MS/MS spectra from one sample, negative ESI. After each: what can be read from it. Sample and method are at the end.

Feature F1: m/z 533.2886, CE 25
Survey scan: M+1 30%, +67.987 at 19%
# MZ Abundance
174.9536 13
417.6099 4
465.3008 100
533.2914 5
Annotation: Ion formula probably C28H46NaO6S-. This ion alone may not settle the call. Confidence 0.73. Eluted at 272 s.
Fragment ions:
  533.2914 C28H46NaO6S- precursor
  465.3008 C27H45O4S- loss of CHNaO2

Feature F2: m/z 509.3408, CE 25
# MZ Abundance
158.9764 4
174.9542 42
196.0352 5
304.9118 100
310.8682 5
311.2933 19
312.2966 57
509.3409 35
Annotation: The ion is C25H51NO7P-. What was isolated is the M+1 isotope of that ion. The spectrum may be mixed. Eluted at 271 s.

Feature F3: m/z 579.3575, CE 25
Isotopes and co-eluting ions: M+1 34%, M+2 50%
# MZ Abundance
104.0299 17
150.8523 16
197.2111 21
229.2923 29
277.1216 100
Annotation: Tentative formulas, best first: C36H52O4P- (score 0.11, explains 36%). Eluted at 328 s.

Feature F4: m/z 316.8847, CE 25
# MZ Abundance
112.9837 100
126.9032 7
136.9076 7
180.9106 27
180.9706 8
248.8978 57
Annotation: Reads as inorganic or metal-containing ion. Confidence 0.80. The spectrum may be mixed. Eluted at 265 s.

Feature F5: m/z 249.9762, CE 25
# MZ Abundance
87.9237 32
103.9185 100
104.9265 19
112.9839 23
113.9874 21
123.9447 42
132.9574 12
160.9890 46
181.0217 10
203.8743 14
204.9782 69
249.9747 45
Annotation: Reads as inorganic or metal-containing ion. Confidence 0.80. Eluted at 353 s.

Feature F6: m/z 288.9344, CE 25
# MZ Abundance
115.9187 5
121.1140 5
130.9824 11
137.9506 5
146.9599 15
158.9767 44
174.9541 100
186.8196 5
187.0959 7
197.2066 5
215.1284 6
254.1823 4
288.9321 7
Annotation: Reads as inorganic or metal-containing ion. Confidence 0.80. Eluted at 337 s.

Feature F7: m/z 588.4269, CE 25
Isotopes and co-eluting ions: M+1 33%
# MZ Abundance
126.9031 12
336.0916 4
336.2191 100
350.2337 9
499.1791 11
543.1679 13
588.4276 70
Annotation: Likely formula C32H63NO6S ([M-H]-, ion C32H62NO6S-). Confidence 0.80. Eluted at 354 s.
Candidates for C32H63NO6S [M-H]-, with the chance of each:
  CCCCCCCCC=CCCCCC(O)C(=O)NC(CS(=O)(=O)O)C(O)CCCCCCCCCCCCC 30%
  CC(C)CCCCCCCCCCCC(O)C(CS(=O)(=O)O)NC(=O)C(=O)CCCCCCCCCCC(C)C 4%
  other 66%
Fragment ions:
  588.4276 C32H62NO6S- precursor
  350.2337 C17H36NO4S-
  336.2191 C16H34NO4S-

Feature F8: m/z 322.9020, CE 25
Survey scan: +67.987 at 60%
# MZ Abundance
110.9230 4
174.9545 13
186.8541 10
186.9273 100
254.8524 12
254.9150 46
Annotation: Reads as inorganic or metal-containing ion. Confidence 0.80. Eluted at 339 s.

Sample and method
MS platform: Thermo Q Exactive Plus Orbitrap
Study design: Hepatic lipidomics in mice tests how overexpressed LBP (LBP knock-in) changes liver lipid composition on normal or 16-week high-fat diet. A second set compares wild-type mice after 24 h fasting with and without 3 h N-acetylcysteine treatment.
Run type: pooled QC
Method: negative mode, reversed phase C18
Sample metadata: material: Liver; chromatography: Reversed phase; ACQUITY UPLC CSH C18 (100 x 2.1mm,1.7um)
Study: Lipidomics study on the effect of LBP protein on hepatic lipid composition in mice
